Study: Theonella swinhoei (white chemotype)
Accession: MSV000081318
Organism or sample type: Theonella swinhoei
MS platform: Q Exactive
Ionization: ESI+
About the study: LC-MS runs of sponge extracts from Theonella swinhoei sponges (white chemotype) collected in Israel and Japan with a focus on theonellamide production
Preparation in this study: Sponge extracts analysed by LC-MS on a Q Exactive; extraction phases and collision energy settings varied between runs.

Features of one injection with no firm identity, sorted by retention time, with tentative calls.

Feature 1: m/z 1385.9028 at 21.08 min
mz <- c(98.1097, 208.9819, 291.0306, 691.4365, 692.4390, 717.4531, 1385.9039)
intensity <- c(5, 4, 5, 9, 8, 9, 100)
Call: Tentative composition C76H130NaO20+. This scan alone may not settle the call.

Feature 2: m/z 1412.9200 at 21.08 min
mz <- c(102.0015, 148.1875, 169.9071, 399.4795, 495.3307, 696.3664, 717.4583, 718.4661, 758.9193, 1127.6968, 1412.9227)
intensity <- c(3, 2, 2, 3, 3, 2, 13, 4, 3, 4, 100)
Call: Tentative composition C78H132NaO20+. What was isolated is the M+1 isotope of that ion.

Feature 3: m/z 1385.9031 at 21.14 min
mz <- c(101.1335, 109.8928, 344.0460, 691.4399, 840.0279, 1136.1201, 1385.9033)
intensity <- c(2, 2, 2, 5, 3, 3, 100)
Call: Tentative composition C76H130NaO20+. This scan alone may not settle the call.

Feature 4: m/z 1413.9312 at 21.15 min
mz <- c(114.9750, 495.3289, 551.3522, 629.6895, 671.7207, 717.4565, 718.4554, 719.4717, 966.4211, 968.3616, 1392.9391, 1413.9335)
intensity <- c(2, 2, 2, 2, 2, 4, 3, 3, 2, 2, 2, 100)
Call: Tentative composition C78H134NaO20+. This scan alone may not settle the call.

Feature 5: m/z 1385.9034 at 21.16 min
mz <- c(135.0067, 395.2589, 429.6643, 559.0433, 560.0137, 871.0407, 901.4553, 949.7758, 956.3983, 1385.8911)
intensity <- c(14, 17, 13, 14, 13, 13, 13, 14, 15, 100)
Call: Tentative composition C76H130NaO20+. This scan alone may not settle the call.

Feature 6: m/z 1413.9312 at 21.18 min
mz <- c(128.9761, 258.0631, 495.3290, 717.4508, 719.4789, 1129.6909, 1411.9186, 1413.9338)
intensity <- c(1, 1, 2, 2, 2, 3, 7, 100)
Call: Tentative composition C78H134NaO20+. This scan alone may not settle the call.

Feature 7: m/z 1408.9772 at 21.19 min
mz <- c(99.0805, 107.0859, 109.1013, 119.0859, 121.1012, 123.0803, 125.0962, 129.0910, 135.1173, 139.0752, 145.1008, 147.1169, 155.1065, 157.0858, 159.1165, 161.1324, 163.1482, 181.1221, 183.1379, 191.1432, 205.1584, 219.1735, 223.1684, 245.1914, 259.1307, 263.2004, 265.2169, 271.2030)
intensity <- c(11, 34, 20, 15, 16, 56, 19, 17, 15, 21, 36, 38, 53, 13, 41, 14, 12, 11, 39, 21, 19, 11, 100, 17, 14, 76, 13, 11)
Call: Tentative composition C78H138NO20+. Confidence 0.51.
Fragment ions: 99.0805 = C6H11O+; 107.0859 = C8H11+; 109.1013 = C8H13+; 119.0859 = C9H11+; 121.1012 = C9H13+; 125.0962 = C8H13O+; 129.0910 = C7H13O2+; 135.1173 = C10H15+; 139.0752 = C8H11O2+; 145.1008 = C11H13+; 147.1169 = C11H15+; 155.1065 = C9H15O2+; 157.0858 = C8H13O3+; 161.1324 = C12H17+; 163.1482 = C12H19+; 181.1221 = C11H17O2+; 183.1379 = C11H19O2+; 191.1432 = C13H19O+; 245.1914 = C17H25O+; 265.2169 = C17H29O2+
Structure candidates for C78H134O20 [M+NH4]+, most likely first: COC1CC(C)OC(CCC(C)C(O)C(C)C2OC(=O)C=CC(C)=CCC(O)CC3CCCC(CC(OC)C(C)C(O)CC(O)C(C)C(C(C)C(O)C(C)CCC4CC(OC)CC(C)O4)OC(=O)C=CC(C)=CCC(O)CC4C=CCC(CC(OC)C(C)C(O)CC(O)C2C)O4)O3)C1, p=0.17; not listed, p=0.83

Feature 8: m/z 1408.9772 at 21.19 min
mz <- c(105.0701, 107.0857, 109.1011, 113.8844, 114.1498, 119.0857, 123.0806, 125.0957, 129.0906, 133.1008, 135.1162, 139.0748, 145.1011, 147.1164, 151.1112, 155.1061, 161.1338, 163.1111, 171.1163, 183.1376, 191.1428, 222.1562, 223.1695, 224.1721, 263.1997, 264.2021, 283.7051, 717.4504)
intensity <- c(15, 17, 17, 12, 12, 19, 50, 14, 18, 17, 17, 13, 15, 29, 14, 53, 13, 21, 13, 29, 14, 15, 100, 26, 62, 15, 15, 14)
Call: Tentative composition C78H138NO20+.

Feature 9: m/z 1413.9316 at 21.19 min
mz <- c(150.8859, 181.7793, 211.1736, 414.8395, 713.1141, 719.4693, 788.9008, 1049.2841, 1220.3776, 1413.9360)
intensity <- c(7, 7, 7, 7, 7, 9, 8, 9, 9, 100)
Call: Tentative composition C78H134NaO20+. This scan alone may not settle the call.

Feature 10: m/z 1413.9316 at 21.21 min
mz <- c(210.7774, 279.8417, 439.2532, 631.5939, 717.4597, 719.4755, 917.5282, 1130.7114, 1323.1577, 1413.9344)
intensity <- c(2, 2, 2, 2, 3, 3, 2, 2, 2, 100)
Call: Tentative composition C78H134NaO20+. This scan alone may not settle the call.

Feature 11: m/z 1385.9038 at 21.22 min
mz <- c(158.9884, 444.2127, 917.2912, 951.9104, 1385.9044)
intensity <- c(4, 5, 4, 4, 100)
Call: Tentative composition C76H130NaO20+. This scan alone may not settle the call. Confidence 0.74.
Fragment ions: 444.2127 = C23H33NaO7+•; 1385.9044 = precursor
Structure candidates for C76H130O20 [M+Na]+, most likely first: hurghadolide A, COC1CC(C)OC(CCC(C)C(O)C(C)C2OC(=O)C=CC(C)=CCC(O)CC3C=CCC(CC(OC)C(C)C(O)CC(O)C(C)C(C(C)C(O)C(C)CCC4CC(OC)CC(C)O4)OC(=O)C(C)=CCC(O)CC4C=CCC(CC(OC)C(C)C(O)CC(O)C2C)O4)O3)C1, p=0.22; not listed, p=0.78

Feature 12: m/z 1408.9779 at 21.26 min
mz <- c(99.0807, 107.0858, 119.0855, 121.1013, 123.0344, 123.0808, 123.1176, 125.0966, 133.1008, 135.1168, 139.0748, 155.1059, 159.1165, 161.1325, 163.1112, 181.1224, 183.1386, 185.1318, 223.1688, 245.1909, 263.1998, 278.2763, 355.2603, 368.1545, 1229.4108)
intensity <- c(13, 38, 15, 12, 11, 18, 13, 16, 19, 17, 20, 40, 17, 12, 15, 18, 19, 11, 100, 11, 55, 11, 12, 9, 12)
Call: Tentative composition C78H138NO20+. Another ion of the same compound would help confirm this.

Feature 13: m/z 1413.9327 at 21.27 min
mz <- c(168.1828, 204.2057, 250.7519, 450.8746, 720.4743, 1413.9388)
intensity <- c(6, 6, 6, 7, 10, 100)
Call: Tentative composition C78H134NaO20+. This scan alone may not settle the call.

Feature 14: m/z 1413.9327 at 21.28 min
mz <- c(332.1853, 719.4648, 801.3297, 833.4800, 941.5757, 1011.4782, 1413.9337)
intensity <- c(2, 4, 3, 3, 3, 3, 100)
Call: Tentative composition C78H134NaO20+. This scan alone may not settle the call.

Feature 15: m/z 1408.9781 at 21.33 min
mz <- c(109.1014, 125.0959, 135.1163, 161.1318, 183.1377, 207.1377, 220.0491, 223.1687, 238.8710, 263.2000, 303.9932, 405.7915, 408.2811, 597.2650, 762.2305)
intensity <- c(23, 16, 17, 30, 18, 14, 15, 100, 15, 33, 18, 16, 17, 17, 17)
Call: Tentative composition C78H138NO20+. Another ion of the same compound would help confirm this.

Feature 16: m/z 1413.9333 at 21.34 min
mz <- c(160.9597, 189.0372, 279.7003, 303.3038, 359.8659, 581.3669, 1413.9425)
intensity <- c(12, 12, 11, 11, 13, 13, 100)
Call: Tentative composition C78H134NaO20+. This scan alone may not settle the call.

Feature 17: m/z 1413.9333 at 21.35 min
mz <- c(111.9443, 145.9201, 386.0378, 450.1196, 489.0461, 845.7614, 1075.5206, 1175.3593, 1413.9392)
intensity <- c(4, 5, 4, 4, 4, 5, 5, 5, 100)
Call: Tentative composition C78H134NaO20+. This scan alone may not settle the call.
